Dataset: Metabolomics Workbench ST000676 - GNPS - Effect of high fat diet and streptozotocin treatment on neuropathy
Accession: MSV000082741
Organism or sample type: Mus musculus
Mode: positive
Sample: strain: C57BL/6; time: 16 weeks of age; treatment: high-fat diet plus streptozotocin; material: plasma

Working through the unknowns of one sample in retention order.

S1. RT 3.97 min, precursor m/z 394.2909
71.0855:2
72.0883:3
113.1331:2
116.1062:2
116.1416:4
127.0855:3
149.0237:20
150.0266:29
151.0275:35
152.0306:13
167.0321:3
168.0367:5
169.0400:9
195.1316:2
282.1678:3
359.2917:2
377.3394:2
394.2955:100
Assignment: Fragments with one fitting formula: 113.1331 C8H17+, 71.0855 C5H11+. No formula scored well. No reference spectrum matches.

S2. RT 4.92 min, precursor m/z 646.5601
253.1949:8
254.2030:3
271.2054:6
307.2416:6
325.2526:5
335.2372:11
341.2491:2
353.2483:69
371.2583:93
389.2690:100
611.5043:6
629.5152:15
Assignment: Ranked ion formulas (unconfirmed): C44H72NO2+ 0.08. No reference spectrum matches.

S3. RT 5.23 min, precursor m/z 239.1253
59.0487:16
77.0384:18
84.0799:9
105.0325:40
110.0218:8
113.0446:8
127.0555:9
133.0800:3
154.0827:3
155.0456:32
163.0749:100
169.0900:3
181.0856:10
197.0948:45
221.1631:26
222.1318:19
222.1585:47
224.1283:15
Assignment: Fragments with one fitting formula: 84.0799 C5H10N+, 59.0487 C3H7O+. No formula scored well. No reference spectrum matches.

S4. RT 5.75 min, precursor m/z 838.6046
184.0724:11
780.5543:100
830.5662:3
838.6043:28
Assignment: Best ion formula, uncertain: C45H85NNaO11+. This ion alone may not settle the call.
Peaks: 838.6043 = C45H85NNaO11+ precursor; 780.5543 = C42H79NNaO10+ (loss of C3H6O)

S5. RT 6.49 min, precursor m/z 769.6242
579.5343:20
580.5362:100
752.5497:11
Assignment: Best ion formula, uncertain: C44H85N2O8+. This ion alone may not settle the call.

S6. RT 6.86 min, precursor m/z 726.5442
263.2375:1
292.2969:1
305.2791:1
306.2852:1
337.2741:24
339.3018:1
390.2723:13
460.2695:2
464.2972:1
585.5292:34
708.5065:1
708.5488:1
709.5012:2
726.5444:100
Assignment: Ion formula C41H77NO7P+; adduct and structure open.

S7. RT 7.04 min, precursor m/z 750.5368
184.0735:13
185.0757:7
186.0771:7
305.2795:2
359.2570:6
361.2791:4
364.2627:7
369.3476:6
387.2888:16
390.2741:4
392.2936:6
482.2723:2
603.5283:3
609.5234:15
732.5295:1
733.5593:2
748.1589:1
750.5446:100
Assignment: No formula scored well. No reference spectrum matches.

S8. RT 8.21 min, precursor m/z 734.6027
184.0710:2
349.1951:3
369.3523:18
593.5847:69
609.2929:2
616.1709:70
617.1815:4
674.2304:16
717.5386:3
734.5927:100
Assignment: Ion formula C41H85NO7P+; adduct and structure open. Likely class: Glycerophospholipids.
Peaks: 593.5847 = C39H77O3+; 369.3523 = C27H45+
